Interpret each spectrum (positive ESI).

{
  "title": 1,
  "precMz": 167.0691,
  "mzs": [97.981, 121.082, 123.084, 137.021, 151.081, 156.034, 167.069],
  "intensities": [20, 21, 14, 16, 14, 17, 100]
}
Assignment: Best ion formula, uncertain: C7H12NaO3+. Another ion of the same compound would help confirm this. Retention 46 s.

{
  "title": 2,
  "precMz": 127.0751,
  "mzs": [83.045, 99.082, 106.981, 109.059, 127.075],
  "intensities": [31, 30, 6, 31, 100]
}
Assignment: Best ion formula, uncertain: C7H11O2+. Retention 48 s.

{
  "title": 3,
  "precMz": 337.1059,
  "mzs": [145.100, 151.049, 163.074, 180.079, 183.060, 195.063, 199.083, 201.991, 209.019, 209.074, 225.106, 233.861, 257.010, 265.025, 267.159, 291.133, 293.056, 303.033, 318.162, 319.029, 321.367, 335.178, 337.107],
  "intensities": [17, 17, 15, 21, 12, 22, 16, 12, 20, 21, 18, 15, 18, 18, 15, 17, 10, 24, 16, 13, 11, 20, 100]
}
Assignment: Composition C18H18NaO5+; not identified further. Another ion of the same compound would help confirm this. Much of the strong signal is not assigned to this ion. Retention 50 s.

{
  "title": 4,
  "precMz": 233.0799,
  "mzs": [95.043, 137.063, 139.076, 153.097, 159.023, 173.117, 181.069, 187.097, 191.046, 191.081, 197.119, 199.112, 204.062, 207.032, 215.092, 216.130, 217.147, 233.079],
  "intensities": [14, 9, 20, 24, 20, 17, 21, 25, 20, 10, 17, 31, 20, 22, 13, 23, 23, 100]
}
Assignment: Best ion formula, uncertain: C11H14NaO4+. Another ion of the same compound would help confirm this. Much of the strong signal is not assigned to this ion. Retention 53 s.

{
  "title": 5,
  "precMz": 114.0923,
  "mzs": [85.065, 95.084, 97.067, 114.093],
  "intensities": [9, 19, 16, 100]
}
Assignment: Composition C6H12NO+; not identified further. A better scan would help confirm this. Retention 54 s.

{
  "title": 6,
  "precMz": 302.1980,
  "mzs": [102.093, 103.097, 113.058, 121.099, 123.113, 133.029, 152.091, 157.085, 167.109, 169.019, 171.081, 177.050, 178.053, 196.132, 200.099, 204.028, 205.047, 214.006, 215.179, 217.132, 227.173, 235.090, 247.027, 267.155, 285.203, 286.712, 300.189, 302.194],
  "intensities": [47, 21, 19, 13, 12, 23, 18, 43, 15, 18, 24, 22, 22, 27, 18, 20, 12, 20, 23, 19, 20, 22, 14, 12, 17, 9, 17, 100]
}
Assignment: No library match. Candidate ion formulas, none certain: C15H28NO5+ (43% of fragment height). By mass alone: 102.093 C5H12NO+. Retention 56 s.

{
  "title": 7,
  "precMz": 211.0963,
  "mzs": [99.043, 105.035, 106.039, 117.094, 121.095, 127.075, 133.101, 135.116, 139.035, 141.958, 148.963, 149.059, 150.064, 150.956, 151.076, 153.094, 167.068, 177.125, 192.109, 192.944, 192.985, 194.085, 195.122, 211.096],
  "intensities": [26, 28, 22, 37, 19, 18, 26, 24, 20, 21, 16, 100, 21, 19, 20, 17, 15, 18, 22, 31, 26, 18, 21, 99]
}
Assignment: Best ion formula, uncertain: C11H15O4+. Retention 59 s.

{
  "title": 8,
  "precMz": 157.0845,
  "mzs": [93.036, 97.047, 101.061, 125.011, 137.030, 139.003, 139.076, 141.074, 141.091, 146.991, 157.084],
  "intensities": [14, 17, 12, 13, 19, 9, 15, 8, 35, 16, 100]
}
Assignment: Best ion formula, uncertain: C6H14NaO3+. A better scan would help confirm this. Retention 63 s.

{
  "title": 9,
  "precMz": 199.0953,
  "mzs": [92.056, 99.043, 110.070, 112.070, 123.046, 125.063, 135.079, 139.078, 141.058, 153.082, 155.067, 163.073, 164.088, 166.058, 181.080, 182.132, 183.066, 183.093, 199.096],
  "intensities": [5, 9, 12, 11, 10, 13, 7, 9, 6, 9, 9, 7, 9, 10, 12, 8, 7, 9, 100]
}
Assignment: Best ion formula, uncertain: C10H15O4+. A better scan would help confirm this. Retention 64 s.

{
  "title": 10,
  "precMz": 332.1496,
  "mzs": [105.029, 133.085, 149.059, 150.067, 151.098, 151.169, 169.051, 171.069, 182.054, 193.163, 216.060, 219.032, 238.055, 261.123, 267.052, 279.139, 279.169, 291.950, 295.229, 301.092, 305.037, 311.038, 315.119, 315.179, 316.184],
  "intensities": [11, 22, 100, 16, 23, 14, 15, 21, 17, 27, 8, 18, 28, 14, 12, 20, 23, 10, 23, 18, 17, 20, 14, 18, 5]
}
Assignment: Best ion formula, uncertain: C18H22NO5+. A better scan would help confirm this. Retention 67 s.

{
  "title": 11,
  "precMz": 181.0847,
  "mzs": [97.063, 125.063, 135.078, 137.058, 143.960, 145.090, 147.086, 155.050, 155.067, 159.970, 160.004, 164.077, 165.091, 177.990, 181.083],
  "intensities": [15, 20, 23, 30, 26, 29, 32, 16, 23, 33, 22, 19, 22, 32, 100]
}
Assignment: Best ion formula, uncertain: C8H14NaO3+. Another ion of the same compound would help confirm this. Much of the strong signal is not assigned to this ion. Retention 69 s.

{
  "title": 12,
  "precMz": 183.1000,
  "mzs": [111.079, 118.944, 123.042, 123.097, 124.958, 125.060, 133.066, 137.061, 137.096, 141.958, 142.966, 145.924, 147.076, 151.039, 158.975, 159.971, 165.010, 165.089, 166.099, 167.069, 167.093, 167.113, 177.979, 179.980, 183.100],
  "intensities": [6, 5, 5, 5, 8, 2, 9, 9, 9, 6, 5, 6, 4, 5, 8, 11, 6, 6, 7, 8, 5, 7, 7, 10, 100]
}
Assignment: Best ion formula, uncertain: C10H15O3+. A better scan would help confirm this. Retention 71 s.

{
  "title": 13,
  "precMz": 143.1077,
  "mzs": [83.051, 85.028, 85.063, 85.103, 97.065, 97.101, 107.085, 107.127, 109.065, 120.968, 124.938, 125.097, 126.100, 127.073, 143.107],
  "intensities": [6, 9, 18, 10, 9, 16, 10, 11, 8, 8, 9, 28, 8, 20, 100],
  "assignment": ["C5H7O+ loss of C3H8O", "C4H5O2+ loss of C4H10", "", "C6H13+ loss of C2H2O2", "C6H9O+ loss of C2H6O", "C7H13+ loss of CH2O2", "C8H11+ loss of 2 H2O", "", "C7H9O+ loss of CH6O", "", "", "C8H13O+ loss of H2O", "", "", "C8H15O2+ precursor"]
}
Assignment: C8H15O2+; most likely C8H14O2 as [M+H]+. No structure assigned. Confidence 0.81. Retention 76 s.
Candidates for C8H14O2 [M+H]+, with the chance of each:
- CCCC1CCCC(=O)O1: 0.11
- 3,4-diethyloxolan-2-one, CCC1COC(=O)C1CC: 0.05
- 2-ethoxy-4-ethyl-2,3-dihydrofuran, CCOC1CC(CC)=CO1: 0.04
- not listed: 0.80

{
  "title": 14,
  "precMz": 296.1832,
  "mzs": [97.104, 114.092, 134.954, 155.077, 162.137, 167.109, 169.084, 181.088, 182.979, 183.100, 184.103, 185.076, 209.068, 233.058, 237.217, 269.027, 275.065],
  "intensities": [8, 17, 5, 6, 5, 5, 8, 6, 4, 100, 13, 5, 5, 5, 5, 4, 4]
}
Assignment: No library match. Candidate ion formulas, none certain: C16H26NO4+ (43% of fragment height). Retention 77 s.

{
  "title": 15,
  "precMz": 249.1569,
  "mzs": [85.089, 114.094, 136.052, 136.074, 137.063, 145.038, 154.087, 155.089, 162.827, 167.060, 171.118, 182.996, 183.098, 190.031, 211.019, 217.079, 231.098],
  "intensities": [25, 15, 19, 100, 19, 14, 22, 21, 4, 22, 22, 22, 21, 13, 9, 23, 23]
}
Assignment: Composition C12H22N2NaO2+; not identified further. A better scan would help confirm this. Retention 78 s.

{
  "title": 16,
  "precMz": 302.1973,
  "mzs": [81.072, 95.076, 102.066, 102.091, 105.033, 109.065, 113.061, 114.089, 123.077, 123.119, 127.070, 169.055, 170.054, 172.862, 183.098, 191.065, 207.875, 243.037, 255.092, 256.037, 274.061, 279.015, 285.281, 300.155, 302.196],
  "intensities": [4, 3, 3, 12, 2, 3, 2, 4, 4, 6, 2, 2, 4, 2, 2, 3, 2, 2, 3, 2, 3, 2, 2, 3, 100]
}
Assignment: Composition C15H28NO5+; not identified further. A better scan would help confirm this. Retention 80 s.

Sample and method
Instrument: maXis
Sample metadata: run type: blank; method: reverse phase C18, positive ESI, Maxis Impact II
Study: Lululemon clothes study
